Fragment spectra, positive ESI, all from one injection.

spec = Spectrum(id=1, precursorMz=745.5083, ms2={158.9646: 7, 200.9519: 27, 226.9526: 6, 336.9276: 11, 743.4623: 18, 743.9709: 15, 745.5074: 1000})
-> Best ion formula, uncertain: C38H74NaO12+. This ion alone may not settle the call. tR 8.4 min.

spec = Spectrum(id=2, precursorMz=747.5222, ms2={200.9520: (13, "C2HO11+"), 336.9265: 5, 747.5237: (1000, "precursor")})
-> Best ion formula, uncertain: C38H76NaO12+. A better scan would help confirm this. (p = 0.70). tR 8.8 min.
Possible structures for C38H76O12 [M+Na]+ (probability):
- CCCCCCCCCCCCCCCCCC(=O)OCCOCCOCCOCCOCCOCCOCCOCCOCCOCCO: 26%
- something else: 74%

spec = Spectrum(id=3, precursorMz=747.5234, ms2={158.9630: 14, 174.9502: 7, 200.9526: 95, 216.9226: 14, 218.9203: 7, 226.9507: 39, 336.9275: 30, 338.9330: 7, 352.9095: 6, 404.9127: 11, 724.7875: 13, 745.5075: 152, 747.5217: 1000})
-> Best ion formula, uncertain: C38H76NaO12+. A better scan would help confirm this. tR 8.8 min.

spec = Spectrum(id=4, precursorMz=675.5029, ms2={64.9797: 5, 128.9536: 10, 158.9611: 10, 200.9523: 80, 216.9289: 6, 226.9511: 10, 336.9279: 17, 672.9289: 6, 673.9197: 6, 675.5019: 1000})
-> Likely inorganic or metal-containing ion. (p = 0.80). tR 9.0 min.

spec = Spectrum(id=5, precursorMz=512.5038, ms2={102.0927: 25, 158.9642: 26, 182.8955: 24, 184.8895: 40, 200.9521: 22, 228.2329: (60, "C14H30NO+"), 230.2487: 23, 242.8472: 27, 252.8721: 29, 256.2639: (1000, "C16H34NO+"), 257.2656: 116, 274.2735: (107, "C16H36NO2+"), 283.2631: (872, "C18H35O2+"), 284.2659: 198, 311.2986: 39, 510.3441: 206, 510.8451: 134, 512.5019: (705, "precursor")})
-> The ion is C32H66NO3+. A better scan would help confirm this. (p = 0.96). tR 9.1 min.

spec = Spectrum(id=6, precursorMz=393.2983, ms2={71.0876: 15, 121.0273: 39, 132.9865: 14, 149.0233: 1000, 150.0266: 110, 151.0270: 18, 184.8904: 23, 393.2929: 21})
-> The ion is C22H42NaO4+. A better scan would help confirm this. tR 9.1 min.

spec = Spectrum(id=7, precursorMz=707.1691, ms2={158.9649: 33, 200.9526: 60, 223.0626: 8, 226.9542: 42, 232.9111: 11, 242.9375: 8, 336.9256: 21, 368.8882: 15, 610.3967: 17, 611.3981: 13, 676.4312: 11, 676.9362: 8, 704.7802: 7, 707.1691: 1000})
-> Likely siloxane background ion. A better scan would help confirm this. (p = 0.93). tR 9.4 min.

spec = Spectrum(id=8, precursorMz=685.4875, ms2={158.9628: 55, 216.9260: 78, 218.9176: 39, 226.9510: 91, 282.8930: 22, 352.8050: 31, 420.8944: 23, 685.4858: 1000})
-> Likely siloxane background ion. A better scan would help confirm this. (p = 0.86). tR 9.4 min.

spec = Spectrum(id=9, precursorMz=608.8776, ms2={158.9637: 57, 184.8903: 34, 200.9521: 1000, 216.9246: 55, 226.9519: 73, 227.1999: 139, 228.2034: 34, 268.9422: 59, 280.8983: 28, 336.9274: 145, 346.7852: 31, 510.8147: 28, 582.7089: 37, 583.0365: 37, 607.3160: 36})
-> Likely inorganic or metal-containing ion. (p = 0.80). tR 9.4 min.

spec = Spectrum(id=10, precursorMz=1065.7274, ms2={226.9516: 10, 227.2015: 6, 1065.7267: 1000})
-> Best ion formula, uncertain: C56H105O18+. This ion alone may not settle the call. tR 9.5 min.

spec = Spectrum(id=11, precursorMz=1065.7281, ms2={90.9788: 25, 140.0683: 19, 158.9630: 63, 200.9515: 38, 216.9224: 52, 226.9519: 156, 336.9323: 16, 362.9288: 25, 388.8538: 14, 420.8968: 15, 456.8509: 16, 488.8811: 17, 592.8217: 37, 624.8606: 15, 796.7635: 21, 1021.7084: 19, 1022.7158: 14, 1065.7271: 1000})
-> Best ion formula, uncertain: C56H105O18+. This ion alone may not settle the call. tR 9.5 min.

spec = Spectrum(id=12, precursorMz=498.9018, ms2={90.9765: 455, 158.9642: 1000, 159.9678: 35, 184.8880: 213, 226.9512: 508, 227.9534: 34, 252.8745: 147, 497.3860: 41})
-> Likely salt cluster ion: C7H3O10F6Na6+. (p = 0.96). tR 9.6 min.

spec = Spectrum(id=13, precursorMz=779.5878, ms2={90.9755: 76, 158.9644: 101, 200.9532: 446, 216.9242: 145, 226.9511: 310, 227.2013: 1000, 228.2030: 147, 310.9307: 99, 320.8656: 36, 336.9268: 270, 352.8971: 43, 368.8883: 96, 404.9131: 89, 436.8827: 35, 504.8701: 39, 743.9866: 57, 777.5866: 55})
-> Best ion formula, uncertain: C42H83O12+. This ion alone may not settle the call. tR 9.7 min.

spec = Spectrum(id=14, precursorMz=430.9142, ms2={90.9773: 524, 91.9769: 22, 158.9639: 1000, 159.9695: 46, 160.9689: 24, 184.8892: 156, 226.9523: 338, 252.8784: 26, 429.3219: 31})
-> Likely salt cluster ion: C6H6O12Na7+. (p = 0.84). tR 9.8 min.

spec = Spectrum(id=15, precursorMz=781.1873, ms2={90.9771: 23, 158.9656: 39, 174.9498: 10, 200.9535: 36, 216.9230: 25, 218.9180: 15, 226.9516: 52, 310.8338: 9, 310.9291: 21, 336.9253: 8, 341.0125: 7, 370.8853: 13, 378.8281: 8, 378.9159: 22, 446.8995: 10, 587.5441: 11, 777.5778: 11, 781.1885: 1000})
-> Likely siloxane background ion. A better scan would help confirm this. (p = 0.93). tR 9.8 min.

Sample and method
Source given for the study: Marine Sediment
Mass spectrometer: impact
Extract: 50% methanol
Material: marine reef sediment
Method: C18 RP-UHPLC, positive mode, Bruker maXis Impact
Dataset: SEED Sediment Samples Dec 2018
MassIVE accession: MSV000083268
